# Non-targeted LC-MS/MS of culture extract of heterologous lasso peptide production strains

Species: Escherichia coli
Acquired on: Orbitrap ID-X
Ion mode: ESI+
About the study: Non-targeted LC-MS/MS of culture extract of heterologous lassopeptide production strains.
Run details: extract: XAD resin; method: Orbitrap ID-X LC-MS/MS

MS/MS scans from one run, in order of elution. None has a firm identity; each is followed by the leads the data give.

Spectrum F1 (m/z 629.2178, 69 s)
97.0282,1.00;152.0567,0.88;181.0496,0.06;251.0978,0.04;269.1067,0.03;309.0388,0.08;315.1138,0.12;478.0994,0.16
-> Ion formula probably C24H37N8O8S2+. Another ion of the same compound would help confirm this. Confidence 0.52.
Peak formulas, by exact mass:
  97.0282 = C5H5O2+

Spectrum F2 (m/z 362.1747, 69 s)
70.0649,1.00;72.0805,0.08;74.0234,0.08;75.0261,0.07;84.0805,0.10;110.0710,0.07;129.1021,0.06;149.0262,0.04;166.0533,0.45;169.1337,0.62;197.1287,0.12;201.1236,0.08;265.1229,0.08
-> Fragments with one fitting formula: 169.1337 C9H17N2O+, 129.1021 C6H13N2O+, 110.0710 C5H8N3+, 84.0805 C5H10N+, 74.0234 C2H4NO2+, 72.0805 C4H10N+, 70.0649 C4H8N+. Candidate ion formulas, none certain: C15H28N3O5S+ 0.44.

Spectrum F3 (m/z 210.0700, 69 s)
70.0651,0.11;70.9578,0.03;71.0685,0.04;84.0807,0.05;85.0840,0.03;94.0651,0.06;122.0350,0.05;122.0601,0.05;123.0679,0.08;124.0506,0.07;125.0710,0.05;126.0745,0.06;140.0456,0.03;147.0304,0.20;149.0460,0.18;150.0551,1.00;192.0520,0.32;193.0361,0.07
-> Fragments with one fitting formula: 125.0710 C6H9N2O+, 124.0506 C5H6N3O+, 122.0350 C5H4N3O+, 94.0651 C6H8N+, 84.0807 C5H10N+, 70.0651 C4H8N+.
